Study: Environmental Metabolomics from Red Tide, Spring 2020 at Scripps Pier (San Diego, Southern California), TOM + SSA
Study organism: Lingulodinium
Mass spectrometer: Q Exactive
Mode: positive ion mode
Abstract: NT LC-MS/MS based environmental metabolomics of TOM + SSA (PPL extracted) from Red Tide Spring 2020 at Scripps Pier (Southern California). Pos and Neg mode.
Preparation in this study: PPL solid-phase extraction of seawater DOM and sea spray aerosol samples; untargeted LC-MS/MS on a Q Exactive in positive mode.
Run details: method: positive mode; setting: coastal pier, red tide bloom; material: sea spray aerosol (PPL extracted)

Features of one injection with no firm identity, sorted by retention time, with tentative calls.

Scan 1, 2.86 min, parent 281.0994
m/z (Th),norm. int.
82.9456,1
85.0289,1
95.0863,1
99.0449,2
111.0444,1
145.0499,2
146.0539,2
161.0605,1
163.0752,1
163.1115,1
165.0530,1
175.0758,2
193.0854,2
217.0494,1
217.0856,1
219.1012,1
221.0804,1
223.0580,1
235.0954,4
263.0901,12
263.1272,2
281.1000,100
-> Ion formula probably C12H18NaO6+.
Peaks:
- 281.1000: C12H18NaO6+ precursor
- 263.0901: C12H16NaO5+ (H2O lost)
- 235.0954: C11H16NaO4+ (CH2O2 lost)
- 223.0580: C9H12NaO5+ (C3H6O lost)
- 175.0758: C11H11O2+ (CH7NaO4 lost)
- 165.0530: C7H10NaO3+ (C5H8O3 lost)
- 163.1115: C11H15O+ (CH3NaO5 lost)
- 163.0752: C10H11O2+ (C2H7NaO4 lost)
- 161.0605: C10H9O2+ (C2H9NaO4 lost)
- 145.0499: C6H9O4+ (C6H9NaO2 lost)
- 111.0444: C6H7O2+ (C6H11NaO4 lost)
- 99.0449: C5H7O2+ (C7H11NaO4 lost)
- 95.0863: C7H11+ (C5H7NaO6 lost)
- 85.0289: C4H5O2+ (C8H13NaO4 lost)

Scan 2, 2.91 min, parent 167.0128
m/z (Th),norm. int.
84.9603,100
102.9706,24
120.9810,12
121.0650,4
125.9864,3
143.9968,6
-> Likely inorganic or metal-containing ion.

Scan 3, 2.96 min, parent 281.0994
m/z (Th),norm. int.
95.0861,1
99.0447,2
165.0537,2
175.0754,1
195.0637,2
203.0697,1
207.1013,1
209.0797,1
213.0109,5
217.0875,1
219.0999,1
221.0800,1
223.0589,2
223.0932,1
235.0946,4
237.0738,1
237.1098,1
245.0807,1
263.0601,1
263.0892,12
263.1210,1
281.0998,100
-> C12H18NaO6+; most likely C12H18O6 as [M+Na]+. No structure assigned.
Peaks:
- 281.0998: C12H18NaO6+ precursor
- 263.0892: C12H16NaO5+ (H2O lost)
- 237.1098: C11H18NaO4+ (CO2 lost)
- 237.0738: C10H14NaO5+ (C2H4O lost)
- 235.0946: C11H16NaO4+ (CH2O2 lost)
- 223.0589: C9H12NaO5+ (C3H6O lost)
- 221.0800: C10H14NaO4+ (C2H4O2 lost)
- 219.0999: C11H16NaO3+ (CH2O3 lost)
- 209.0797: C9H14NaO4+ (C3H4O2 lost)
- 207.1013: C12H15O3+ (H3NaO3 lost)
- 195.0637: C8H12NaO4+ (C4H6O2 lost)
- 175.0754: C11H11O2+ (CH7NaO4 lost)
- 165.0537: C7H10NaO3+ (C5H8O3 lost)
- 99.0447: C5H7O2+ (C7H11NaO4 lost)
- 95.0861: C7H11+ (C5H7NaO6 lost)

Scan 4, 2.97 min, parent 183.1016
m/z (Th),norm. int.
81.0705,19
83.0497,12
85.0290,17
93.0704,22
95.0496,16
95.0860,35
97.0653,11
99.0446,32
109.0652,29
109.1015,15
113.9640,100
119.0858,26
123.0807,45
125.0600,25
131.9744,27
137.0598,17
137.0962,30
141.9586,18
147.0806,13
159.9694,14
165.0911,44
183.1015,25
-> The ion is C10H15O3+.
Peaks:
- 183.1015: C10H15O3+ precursor
- 165.0911: C10H13O2+ (H2O lost)
- 147.0806: C10H11O+ (2 H2O lost)
- 137.0962: C9H13O+ (CH2O2 lost)
- 137.0598: C8H9O2+ (C2H6O lost)
- 125.0600: C7H9O2+ (C3H6O lost)
- 123.0807: C8H11O+ (C2H4O2 lost)
- 119.0858: C9H11+ (CH2O2 + H2O lost)
- 109.1015: C8H13+ (C2H2O3 lost)
- 109.0652: C7H9O+ (C3H6O2 lost)
- 99.0446: C5H7O2+ (C5H8O lost)
- 97.0653: C6H9O+ (C4H6O2 lost)
- 95.0860: C7H11+ (C3H4O3 lost)
- 95.0496: C6H7O+ (C4H8O2 lost)
- 93.0704: C7H9+ (C3H6O3 lost)
- 85.0290: C4H5O2+ (C6H10O lost)
- 83.0497: C5H7O+ (C5H8O2 lost)
- 81.0705: C6H9+ (C4H6O3 lost)

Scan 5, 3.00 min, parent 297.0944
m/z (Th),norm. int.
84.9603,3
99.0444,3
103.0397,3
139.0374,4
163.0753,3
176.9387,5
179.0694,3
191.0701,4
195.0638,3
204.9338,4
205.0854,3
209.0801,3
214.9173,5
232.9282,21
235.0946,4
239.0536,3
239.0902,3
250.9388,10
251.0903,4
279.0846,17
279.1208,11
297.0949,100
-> C12H18NaO7+; most likely C12H18O7 as [M+Na]+. No structure assigned.

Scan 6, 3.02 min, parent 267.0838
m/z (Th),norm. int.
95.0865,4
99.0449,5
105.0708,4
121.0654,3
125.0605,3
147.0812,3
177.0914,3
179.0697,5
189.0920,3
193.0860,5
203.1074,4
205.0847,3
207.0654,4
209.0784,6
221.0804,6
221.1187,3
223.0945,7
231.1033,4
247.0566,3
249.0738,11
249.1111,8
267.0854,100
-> C11H16NaO6+; most likely C11H16O6 as [M+Na]+. No structure assigned.
Peaks:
- 267.0854: C11H16NaO6+ precursor
- 249.0738: C11H14NaO5+ (H2O lost)
- 223.0945: C10H16NaO4+ (CO2 lost)
- 209.0784: C9H14NaO4+ (C2H2O2 lost)
- 207.0654: C11H11O4+ (H5NaO2 lost)
- 205.0847: C10H14NaO3+ (CH2O3 lost)
- 193.0860: C11H13O3+ (H3NaO3 lost)
- 147.0812: C10H11O+ (CH5NaO5 lost)
- 125.0605: C7H9O2+ (C4H7NaO4 lost)
- 121.0654: C8H9O+ (C3H7NaO5 lost)
- 105.0708: C8H9+ (C3H7NaO6 lost)
- 99.0449: C5H7O2+ (C6H9NaO4 lost)
- 95.0865: C7H11+ (C4H5NaO6 lost)

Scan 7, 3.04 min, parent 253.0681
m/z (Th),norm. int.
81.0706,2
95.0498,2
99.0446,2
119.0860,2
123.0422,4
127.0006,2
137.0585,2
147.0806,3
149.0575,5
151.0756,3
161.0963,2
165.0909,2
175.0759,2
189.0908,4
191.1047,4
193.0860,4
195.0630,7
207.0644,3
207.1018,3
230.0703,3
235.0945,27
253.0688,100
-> The ion is C10H14NaO6+. Another ion of the same compound would help confirm this.

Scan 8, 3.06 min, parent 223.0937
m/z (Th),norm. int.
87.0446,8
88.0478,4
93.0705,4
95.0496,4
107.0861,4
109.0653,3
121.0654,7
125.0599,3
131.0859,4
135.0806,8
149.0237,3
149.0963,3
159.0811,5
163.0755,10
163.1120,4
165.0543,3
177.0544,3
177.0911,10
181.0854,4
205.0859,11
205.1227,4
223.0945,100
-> Ion formula probably C10H16NaO4+.
Peaks:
- 223.0945: C10H16NaO4+ precursor
- 163.0755: C10H11O2+ (H5NaO2 lost)
- 149.0963: C10H13O+ (H3NaO3 lost)
- 135.0806: C9H11O+ (CH5NaO3 lost)
- 131.0859: C10H11+ (H5NaO4 lost)
- 125.0599: C7H9O2+ (C3H7NaO2 lost)
- 121.0654: C8H9O+ (C2H7NaO3 lost)
- 109.0653: C7H9O+ (C3H7NaO3 lost)
- 107.0861: C8H11+ (C2H5NaO4 lost)
- 95.0496: C6H7O+ (C4H9NaO3 lost)
- 93.0705: C7H9+ (C3H7NaO4 lost)
- 87.0446: C4H7O2+ (C6H9NaO2 lost)
